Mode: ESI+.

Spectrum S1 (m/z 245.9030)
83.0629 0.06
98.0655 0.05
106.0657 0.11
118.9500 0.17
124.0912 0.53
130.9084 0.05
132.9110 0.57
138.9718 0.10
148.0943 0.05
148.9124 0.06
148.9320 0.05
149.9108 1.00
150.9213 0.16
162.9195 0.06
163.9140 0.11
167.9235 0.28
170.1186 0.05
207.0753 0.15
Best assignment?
Reads as inorganic or metal-containing ion. Retention 0.5 min.

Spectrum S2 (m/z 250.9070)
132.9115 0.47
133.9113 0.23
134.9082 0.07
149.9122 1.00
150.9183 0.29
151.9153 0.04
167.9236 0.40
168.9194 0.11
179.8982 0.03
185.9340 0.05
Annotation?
Reads as inorganic or metal-containing ion. Retention 0.5 min.

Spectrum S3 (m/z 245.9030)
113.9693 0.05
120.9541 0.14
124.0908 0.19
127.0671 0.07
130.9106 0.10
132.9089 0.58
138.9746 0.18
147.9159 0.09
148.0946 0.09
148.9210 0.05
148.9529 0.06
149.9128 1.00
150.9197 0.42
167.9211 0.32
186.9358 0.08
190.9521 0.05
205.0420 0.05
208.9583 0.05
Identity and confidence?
Reads as inorganic or metal-containing ion. Retention 0.5 min.

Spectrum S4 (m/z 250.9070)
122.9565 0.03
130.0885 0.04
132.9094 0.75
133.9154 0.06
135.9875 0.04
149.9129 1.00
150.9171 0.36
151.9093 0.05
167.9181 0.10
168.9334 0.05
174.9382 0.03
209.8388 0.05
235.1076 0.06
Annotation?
Reads as inorganic or metal-containing ion. Retention 0.5 min.

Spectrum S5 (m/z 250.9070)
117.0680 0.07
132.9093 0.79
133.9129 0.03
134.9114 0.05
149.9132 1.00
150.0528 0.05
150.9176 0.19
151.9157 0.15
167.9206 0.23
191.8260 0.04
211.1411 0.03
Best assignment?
Reads as inorganic or metal-containing ion. Retention 0.5 min.

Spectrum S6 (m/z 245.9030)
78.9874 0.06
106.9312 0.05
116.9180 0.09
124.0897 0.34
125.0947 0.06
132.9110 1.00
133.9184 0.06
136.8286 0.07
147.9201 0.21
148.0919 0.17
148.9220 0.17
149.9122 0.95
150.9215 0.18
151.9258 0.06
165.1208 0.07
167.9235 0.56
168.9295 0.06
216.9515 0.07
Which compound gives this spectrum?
Reads as inorganic or metal-containing ion. Retention 0.5 min.

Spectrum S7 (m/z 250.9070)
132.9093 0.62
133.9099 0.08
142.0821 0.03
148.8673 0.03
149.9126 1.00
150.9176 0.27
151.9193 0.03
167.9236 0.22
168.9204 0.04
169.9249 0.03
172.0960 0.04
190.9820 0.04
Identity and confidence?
Reads as inorganic or metal-containing ion. Retention 0.5 min.

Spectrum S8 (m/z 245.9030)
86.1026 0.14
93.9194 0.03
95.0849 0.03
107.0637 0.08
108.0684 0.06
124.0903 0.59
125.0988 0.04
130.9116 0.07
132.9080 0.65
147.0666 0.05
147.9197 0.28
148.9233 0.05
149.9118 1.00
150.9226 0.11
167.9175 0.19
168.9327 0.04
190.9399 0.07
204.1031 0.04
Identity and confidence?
Reads as inorganic or metal-containing ion. Retention 0.5 min.

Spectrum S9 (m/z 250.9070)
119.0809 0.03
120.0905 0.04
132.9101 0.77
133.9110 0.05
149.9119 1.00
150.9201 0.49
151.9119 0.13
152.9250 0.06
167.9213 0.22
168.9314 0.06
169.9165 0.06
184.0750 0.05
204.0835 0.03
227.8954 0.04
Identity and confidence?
Reads as inorganic or metal-containing ion. Retention 0.5 min.

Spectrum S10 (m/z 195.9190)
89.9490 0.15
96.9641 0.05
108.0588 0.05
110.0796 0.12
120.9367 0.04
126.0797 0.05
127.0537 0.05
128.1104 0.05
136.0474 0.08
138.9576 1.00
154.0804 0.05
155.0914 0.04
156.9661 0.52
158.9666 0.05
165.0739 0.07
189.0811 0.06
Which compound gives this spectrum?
Reads as inorganic or metal-containing ion. Retention 0.5 min.

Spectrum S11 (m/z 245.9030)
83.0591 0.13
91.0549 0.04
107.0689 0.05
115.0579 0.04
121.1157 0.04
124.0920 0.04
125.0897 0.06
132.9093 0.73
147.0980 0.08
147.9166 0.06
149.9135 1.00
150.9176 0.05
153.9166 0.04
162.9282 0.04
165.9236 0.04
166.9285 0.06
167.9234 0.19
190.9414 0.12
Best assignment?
Reads as inorganic or metal-containing ion. Retention 0.5 min.

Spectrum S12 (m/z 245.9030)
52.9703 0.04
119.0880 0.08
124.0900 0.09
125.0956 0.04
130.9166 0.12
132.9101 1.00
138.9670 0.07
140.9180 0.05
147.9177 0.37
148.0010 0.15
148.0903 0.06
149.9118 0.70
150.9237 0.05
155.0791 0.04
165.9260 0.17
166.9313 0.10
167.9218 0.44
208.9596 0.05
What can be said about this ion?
Reads as inorganic or metal-containing ion. Retention 0.6 min.

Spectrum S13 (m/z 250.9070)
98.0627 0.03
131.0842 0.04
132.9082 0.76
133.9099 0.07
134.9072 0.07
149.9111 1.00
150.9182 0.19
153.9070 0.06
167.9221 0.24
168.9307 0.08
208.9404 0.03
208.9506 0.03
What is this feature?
Reads as inorganic or metal-containing ion. Retention 0.6 min.

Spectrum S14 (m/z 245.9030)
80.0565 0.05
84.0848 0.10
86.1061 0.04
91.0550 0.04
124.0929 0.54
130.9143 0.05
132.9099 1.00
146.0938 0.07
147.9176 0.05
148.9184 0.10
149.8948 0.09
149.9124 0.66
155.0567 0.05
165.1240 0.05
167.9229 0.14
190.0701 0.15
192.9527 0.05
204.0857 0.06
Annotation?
Reads as inorganic or metal-containing ion. Retention 0.6 min.

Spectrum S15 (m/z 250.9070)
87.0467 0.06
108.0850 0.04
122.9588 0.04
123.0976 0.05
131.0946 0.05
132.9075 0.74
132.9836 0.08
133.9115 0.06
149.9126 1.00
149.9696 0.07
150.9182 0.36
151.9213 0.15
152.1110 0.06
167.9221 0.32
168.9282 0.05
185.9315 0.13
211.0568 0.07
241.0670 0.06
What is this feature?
Reads as inorganic or metal-containing ion. Retention 0.6 min.

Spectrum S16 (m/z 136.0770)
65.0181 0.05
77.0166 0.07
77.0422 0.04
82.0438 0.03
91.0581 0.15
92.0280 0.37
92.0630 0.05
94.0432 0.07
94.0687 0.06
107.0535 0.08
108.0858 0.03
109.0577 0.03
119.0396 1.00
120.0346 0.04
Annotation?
Ion formula C8H10NO+; adduct and structure open. Much of the strong signal is not assigned to this ion. Retention 0.8 min.

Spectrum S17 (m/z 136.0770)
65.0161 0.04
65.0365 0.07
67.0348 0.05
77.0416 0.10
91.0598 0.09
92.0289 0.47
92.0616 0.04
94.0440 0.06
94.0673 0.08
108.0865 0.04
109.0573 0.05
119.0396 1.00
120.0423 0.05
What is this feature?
Ion formula C8H10NO+; adduct and structure open. Much of the strong signal is not assigned to this ion. Retention 0.8 min.

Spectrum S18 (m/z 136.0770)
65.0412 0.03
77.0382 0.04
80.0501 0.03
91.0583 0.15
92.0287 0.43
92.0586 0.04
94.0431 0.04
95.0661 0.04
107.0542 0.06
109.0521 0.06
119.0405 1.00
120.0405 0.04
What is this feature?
Ion formula C8H10NO+; adduct and structure open. This scan alone may not settle the call. Much of the strong signal is not assigned to this ion. Retention 0.8 min.

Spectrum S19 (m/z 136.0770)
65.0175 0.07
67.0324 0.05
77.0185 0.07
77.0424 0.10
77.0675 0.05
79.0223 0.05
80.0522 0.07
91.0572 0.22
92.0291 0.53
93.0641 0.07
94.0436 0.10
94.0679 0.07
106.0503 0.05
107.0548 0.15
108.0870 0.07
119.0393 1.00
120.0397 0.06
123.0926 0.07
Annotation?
Ion formula C8H10NO+; adduct and structure open. Much of the strong signal is not assigned to this ion. Retention 0.9 min.

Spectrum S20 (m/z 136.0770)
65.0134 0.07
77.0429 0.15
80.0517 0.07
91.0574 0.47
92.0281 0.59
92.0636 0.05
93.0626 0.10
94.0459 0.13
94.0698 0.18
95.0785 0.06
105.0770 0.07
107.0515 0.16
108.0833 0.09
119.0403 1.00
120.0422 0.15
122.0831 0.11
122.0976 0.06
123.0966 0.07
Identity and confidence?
Ion formula C8H10NO+; adduct and structure open. Much of the strong signal is not assigned to this ion. Retention 0.9 min.

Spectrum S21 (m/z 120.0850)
65.0412 0.09
66.0302 0.13
66.0440 0.05
76.9780 0.06
77.0428 1.00 C3H9S+ loss of C2H5N
78.0468 0.18
80.0557 0.13
81.0541 0.11
91.0585 0.42 C4H11S+ loss of CH3N
91.0736 0.06
92.0551 0.13
102.0539 0.08
103.0590 0.28
104.0582 0.05
105.0561 0.16
106.0687 0.10 C4H12NS+ loss of CH2
118.0704 0.09
120.0816 0.20
Identity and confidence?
Ion formula C5H14NS+; adduct and structure open. This scan alone may not settle the call. Retention 1.2 min.

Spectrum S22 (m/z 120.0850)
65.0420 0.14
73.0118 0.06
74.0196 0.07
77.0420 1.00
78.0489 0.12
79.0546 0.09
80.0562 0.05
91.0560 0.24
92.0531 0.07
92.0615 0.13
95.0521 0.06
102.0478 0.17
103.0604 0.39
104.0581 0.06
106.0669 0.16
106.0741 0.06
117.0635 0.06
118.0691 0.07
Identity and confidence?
Ion formula C5H14NS+; adduct and structure open. This scan alone may not settle the call. Retention 1.2 min.

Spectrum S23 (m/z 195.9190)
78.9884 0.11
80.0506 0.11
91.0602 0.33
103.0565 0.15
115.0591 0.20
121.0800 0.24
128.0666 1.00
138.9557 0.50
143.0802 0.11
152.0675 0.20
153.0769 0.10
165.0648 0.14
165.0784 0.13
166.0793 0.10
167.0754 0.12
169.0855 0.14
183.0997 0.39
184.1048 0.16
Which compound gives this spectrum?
Reads as inorganic or metal-containing ion. This scan alone may not settle the call. Retention 2.2 min.

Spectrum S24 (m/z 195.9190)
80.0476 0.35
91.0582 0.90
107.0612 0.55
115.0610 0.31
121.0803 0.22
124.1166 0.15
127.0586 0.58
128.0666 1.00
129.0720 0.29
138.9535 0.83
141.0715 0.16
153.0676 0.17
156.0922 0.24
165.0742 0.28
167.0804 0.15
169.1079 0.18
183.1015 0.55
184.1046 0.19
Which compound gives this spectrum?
Reads as inorganic or metal-containing ion. This scan alone may not settle the call. Retention 2.3 min.

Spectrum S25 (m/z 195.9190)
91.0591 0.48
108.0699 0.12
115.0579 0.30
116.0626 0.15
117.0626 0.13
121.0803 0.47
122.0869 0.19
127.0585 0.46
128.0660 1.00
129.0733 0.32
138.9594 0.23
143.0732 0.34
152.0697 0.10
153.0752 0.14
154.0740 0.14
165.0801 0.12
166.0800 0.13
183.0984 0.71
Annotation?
Reads as inorganic or metal-containing ion. This scan alone may not settle the call. Retention 2.3 min.
